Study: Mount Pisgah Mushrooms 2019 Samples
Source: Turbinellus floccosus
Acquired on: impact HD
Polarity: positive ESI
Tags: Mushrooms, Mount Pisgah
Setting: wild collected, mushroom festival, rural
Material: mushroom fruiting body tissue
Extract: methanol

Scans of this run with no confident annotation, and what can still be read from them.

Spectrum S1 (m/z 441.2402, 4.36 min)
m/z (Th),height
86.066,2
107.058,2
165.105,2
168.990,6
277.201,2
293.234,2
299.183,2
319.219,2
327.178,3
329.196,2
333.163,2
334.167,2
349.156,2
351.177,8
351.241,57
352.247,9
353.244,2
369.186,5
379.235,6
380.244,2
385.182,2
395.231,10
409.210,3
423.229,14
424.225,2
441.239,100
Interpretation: Ion formula probably C25H33N2O5+. This scan alone may not settle the call.

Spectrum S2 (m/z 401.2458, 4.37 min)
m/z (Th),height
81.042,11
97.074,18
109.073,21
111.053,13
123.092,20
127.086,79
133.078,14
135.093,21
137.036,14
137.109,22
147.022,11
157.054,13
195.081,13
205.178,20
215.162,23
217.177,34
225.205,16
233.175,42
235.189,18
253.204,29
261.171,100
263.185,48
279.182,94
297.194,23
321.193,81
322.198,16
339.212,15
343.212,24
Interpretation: Small ions: 123.092 C7H11N2+. Formula: undetermined. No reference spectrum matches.

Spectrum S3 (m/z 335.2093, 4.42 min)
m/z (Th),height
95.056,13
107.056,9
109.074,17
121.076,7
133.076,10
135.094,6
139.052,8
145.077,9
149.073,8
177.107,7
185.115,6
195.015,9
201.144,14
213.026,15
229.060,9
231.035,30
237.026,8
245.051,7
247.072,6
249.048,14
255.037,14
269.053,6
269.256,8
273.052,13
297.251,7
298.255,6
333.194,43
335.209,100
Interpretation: Small ions: 133.076 C8H9N2+, 121.076 C7H9N2+. Formula: undetermined. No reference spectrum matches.

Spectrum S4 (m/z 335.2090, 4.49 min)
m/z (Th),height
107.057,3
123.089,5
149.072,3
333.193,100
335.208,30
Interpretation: Ranked ion formulas (unconfirmed): C17H27N4O3+ 0.22. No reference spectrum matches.

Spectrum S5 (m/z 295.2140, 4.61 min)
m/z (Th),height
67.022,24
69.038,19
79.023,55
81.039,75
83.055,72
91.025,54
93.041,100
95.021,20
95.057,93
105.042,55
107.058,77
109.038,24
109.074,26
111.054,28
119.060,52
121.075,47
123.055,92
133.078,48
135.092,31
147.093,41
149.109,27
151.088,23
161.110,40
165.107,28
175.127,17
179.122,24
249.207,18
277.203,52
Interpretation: Losses from the precursor: H2O to 277.203, CH2O2 to 249.207. Small ions: 121.075 C7H9N2+, 119.060 C7H7N2+. Formula: undetermined. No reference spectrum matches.

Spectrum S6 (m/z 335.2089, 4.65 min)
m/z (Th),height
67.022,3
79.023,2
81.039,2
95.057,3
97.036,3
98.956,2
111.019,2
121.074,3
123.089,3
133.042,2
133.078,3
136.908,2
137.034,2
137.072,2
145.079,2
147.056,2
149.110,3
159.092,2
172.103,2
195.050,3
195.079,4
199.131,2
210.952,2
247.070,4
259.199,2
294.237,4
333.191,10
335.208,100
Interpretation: Small ions: 159.092 C10H11N2+, 111.019 C4H3N2O2+. Commonly read as 159.092 (tryptophan immonium), though other structures fit. Formula: undetermined. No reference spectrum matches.

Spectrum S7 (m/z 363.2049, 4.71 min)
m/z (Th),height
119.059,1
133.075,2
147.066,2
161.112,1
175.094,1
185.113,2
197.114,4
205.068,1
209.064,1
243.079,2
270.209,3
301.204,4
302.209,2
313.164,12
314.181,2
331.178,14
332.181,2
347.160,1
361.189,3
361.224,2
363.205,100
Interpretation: Losses from the precursor: CH4O to 331.178. Small ions: 133.075 C8H9N2+. Formula: undetermined. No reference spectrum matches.

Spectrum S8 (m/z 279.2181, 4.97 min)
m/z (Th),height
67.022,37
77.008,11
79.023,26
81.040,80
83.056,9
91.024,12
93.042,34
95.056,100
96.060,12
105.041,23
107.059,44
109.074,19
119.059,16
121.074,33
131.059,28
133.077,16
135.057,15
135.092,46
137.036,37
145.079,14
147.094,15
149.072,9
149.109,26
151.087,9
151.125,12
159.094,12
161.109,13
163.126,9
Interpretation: Small ions: 135.092 C8H11N2+. Formula: undetermined. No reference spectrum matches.

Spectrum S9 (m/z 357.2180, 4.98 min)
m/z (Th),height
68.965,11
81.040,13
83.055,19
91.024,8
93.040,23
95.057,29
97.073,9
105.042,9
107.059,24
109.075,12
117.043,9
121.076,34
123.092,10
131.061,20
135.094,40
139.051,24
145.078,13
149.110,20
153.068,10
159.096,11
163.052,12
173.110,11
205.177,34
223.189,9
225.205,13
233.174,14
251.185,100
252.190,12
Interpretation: Ion formula probably C21H29N2O3+. Much of the strong signal is not assigned to this ion.

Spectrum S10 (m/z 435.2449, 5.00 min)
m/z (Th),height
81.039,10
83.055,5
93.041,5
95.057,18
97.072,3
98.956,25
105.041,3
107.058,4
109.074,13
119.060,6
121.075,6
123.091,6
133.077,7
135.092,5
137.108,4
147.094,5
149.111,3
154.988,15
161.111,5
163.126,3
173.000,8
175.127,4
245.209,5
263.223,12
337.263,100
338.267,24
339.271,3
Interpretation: Small ions: 123.091 C7H11N2+, 119.060 C7H7N2+. Formula: undetermined. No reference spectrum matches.

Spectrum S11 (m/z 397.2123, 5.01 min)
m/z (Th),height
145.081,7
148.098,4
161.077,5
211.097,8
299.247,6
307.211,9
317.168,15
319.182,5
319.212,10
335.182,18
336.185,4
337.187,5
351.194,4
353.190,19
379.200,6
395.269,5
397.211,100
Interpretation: Ion formula probably C23H29N2O4+.

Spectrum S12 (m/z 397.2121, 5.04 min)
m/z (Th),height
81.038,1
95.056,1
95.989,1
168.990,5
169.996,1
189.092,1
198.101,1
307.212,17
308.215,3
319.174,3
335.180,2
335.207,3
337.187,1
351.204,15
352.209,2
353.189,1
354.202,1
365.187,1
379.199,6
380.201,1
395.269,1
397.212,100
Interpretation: Ion formula probably C23H29N2O4+. This scan alone may not settle the call.

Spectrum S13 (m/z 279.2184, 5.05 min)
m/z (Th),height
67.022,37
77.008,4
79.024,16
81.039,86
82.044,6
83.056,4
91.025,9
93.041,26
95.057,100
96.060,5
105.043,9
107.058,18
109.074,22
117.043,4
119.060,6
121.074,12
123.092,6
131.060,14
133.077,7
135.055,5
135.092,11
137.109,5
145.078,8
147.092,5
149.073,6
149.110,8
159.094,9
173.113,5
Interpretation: Small ions: 135.092 C8H11N2+, 123.092 C7H11N2+, 119.060 C7H7N2+. Formula: undetermined. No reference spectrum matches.

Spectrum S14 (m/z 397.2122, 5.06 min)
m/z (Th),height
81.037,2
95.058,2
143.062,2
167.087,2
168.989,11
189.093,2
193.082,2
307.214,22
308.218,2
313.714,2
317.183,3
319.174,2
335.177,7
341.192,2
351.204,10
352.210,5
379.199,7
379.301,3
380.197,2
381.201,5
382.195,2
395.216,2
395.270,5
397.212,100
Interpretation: Ion formula probably C23H29N2O4+. This scan alone may not settle the call.

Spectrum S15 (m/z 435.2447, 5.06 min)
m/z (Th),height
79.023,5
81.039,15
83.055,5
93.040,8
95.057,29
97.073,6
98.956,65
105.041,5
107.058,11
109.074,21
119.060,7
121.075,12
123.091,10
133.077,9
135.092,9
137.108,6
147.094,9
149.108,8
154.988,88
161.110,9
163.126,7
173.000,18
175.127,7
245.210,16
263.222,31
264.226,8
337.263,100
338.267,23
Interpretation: Small ions: 135.092 C8H11N2+, 119.060 C7H7N2+. Formula: undetermined. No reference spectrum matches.

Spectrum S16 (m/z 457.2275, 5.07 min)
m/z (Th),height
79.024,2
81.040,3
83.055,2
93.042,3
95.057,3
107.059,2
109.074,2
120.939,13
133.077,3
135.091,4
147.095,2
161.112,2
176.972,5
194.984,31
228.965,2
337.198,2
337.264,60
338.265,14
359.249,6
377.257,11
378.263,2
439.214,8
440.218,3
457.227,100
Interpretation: Losses from the precursor: H2O to 439.214, H3PO4 to 359.249. Small ions: 135.091 C8H11N2+. Formula: undetermined. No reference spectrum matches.

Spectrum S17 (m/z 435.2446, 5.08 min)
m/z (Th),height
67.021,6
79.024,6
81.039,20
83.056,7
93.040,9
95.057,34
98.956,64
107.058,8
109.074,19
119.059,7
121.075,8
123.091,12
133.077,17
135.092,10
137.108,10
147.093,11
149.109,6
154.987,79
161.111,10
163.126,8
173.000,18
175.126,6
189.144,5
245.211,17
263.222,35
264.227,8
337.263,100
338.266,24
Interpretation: Small ions: 137.108 C8H13N2+, 123.091 C7H11N2+, 121.075 C7H9N2+. Formula: undetermined. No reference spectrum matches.

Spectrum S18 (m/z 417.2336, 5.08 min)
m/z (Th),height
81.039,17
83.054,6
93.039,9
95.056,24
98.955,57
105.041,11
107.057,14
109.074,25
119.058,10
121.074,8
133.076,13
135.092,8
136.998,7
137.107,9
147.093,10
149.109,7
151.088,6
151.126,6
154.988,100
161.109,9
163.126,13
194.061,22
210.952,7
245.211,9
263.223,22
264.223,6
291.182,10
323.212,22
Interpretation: Small ions: 137.107 C8H13N2+, 135.092 C8H11N2+, 133.076 C8H9N2+. Formula: undetermined. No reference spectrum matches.

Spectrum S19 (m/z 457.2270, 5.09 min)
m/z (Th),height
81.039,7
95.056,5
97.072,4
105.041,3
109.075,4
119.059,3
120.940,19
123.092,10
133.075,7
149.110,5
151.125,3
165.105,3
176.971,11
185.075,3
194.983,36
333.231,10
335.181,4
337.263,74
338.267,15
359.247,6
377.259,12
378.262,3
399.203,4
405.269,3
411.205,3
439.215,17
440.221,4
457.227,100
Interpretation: Losses from the precursor: H2O to 439.215, HPO3 to 377.259. Small ions: 133.075 C8H9N2+, 123.092 C7H11N2+. Formula: undetermined. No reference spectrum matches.
